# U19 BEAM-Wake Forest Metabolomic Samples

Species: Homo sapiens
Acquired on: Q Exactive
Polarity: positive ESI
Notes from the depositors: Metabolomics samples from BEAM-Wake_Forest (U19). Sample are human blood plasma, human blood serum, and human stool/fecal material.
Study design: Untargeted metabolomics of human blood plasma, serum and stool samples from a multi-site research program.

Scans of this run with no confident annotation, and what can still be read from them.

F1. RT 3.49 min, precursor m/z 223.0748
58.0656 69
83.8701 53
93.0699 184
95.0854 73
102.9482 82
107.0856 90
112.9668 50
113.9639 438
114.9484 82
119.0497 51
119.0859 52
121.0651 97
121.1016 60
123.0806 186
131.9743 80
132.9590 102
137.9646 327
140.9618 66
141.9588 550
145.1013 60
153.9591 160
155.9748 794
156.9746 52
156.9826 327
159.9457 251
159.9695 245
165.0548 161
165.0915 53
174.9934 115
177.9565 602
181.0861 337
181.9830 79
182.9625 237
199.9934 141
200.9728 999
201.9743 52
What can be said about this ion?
Fragments with one fitting formula: 145.1013 C11H13+, 121.0651 C8H9O+, 95.0854 C7H11+, 93.0699 C7H9+, 58.0656 C3H8N+. Formula: undetermined. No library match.

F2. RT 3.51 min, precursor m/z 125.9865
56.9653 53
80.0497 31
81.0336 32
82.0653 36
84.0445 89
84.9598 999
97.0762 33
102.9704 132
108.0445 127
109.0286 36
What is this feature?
Reads as calcium adduct ion (CaC3H4NO2+).

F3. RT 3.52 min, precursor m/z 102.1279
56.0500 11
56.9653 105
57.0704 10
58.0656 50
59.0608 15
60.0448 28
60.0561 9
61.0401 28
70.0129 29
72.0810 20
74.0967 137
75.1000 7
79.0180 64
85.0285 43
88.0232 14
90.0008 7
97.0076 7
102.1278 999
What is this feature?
Precursor loses C2H4 to 74.0967. Likely formula C6H15N ([M+H]+, ion C6H16N+).

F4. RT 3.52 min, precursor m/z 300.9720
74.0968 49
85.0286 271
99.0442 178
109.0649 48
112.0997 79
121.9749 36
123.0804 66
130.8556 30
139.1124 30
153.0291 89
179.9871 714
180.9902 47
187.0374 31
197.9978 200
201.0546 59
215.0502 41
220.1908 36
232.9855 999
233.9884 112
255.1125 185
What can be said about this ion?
Likely inorganic or metal-containing ion. This scan alone may not settle the call.

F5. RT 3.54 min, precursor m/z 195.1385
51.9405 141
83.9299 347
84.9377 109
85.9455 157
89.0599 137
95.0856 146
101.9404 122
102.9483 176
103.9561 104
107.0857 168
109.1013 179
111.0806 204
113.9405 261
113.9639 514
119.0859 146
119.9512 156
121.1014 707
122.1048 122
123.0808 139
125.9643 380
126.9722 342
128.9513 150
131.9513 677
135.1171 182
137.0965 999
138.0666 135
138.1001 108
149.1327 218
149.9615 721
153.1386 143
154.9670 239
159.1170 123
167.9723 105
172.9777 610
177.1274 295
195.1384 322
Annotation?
Precursor loses H2O to 177.1274, 2 H2O to 159.1170, CH2O2 to 149.1327, C2H4O2 to 135.1171. Likely formula C12H18O2 ([M+H]+, ion C12H19O2+). Some main peaks are unassigned, so the spectrum may be mixed.

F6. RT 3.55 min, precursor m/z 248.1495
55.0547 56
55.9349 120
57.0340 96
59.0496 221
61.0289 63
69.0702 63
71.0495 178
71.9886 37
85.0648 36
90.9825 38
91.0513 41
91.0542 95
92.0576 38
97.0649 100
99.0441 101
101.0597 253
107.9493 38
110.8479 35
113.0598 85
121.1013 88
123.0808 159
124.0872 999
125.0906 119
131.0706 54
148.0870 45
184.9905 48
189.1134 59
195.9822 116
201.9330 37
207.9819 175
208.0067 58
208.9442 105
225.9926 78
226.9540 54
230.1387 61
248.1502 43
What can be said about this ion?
Ion formula probably C11H22NO5+. This scan alone may not settle the call.

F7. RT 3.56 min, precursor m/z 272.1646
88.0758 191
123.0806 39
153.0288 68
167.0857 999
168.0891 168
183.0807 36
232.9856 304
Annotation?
[M+H]+ of C17H21NO2, probably Diphenhydramine-N-oxide, C[N+](C)([O-])CCOC(c1ccccc1)c1ccccc1. Class: Benzene and substituted derivatives.
Chance of each structure for C17H21NO2 [M+H]+: 0.90 Diphenhydramine-N-oxide, C[N+](C)([O-])CCOC(c1ccccc1)c1ccccc1 | 0.10 other

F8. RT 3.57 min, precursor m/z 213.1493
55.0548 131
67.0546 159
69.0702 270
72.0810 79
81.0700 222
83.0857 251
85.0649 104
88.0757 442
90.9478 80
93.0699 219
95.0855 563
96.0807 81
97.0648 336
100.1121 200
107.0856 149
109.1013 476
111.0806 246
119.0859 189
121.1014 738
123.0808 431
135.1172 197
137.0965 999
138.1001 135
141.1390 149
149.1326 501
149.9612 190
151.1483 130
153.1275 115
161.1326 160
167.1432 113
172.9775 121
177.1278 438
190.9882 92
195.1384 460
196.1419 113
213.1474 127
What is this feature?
Precursor loses H2O to 195.1384, 2 H2O to 177.1278, C2H4O2 to 153.1275, CH2O2 + H2O to 149.1326. Likely formula C12H20O3 ([M+H]+, ion C12H21O3+).

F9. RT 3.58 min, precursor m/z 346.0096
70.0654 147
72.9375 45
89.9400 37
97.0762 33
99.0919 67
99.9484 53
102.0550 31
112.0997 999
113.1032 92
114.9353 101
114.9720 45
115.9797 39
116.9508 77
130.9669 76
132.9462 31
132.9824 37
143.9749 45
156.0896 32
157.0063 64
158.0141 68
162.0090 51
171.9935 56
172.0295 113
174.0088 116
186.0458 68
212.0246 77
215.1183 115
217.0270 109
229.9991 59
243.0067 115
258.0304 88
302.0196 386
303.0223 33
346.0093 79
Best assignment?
Precursor loses CO2 to 302.0196. Fragments with one fitting formula: 99.0919 C5H11N2+, 70.0654 C4H8N+. Formula: undetermined. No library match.

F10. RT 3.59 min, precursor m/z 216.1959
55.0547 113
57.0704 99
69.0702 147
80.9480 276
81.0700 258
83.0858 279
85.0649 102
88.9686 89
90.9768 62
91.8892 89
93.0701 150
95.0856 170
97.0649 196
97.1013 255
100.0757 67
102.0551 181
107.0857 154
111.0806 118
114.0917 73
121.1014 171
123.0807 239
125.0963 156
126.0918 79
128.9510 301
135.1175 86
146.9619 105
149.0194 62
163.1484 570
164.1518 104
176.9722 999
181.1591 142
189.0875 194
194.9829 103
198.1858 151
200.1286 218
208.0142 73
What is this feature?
Precursor loses H2O to 198.1858, H2O + NH3 to 181.1591. Composition C12H26NO2+; not identified further.

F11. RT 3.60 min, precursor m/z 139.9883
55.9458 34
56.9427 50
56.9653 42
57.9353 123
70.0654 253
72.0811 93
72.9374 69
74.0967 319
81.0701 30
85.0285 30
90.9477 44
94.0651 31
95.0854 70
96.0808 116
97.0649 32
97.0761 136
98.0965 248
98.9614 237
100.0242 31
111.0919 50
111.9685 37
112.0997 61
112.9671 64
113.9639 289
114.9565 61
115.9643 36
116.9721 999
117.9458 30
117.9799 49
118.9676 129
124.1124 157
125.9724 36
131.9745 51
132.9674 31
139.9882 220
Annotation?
Likely inorganic or metal-containing ion.

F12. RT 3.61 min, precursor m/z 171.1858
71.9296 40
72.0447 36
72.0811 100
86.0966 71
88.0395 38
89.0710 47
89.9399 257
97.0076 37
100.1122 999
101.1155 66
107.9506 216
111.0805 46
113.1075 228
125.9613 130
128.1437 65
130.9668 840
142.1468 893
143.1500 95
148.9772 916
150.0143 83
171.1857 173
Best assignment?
Likely formula C10H22N2 ([M+H]+, ion C10H23N2+).

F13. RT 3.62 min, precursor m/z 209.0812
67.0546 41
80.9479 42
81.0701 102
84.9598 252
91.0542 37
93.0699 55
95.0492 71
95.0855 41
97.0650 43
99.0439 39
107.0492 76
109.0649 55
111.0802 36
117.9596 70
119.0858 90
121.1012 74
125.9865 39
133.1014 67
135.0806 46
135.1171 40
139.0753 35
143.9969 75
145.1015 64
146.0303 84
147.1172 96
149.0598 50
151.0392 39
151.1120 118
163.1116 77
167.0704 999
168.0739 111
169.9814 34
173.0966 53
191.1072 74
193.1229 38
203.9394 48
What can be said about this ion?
Precursor loses C2H2O to 167.0704. Likely formula C11H12O4 ([M+H]+, ion C11H13O4+).

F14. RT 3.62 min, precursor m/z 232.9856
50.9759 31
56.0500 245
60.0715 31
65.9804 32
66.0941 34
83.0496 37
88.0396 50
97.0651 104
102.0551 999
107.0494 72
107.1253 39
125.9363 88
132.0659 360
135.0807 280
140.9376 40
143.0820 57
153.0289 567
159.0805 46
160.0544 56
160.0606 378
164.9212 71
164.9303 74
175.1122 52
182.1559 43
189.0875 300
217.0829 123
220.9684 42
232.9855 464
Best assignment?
Precursor loses SO3 to 153.0289. Formula: undetermined. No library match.

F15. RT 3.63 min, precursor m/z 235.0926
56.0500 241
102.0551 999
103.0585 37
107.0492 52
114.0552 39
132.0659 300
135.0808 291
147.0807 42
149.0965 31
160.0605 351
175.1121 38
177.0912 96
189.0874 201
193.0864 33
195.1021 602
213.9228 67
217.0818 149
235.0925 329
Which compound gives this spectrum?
Precursor loses H2O to 217.0818, CH2O2 to 189.0874, C2H5NO2 to 160.0605. [M+H]+ of C8H14N2O6; best candidate, uncertain: Ethylenediaminetriacetic acid, O=C(O)CNCCN(CC(=O)O)CC(=O)O. Class: Carboxylic acids and derivatives.
Chance of each structure for C8H14N2O6 [M+H]+: 0.63 Ethylenediaminetriacetic acid, O=C(O)CNCCN(CC(=O)O)CC(=O)O | 0.37 other

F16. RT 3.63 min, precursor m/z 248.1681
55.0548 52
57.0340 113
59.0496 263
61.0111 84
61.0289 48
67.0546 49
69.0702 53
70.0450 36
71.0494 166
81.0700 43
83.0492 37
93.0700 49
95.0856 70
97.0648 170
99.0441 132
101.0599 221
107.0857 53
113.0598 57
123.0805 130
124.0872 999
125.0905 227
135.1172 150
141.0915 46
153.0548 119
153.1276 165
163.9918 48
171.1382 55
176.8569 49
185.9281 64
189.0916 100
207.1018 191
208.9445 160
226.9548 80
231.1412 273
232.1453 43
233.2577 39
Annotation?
Precursor loses NH3 to 231.1412. Composition C12H26NO2S+; not identified further. This scan alone may not settle the call.
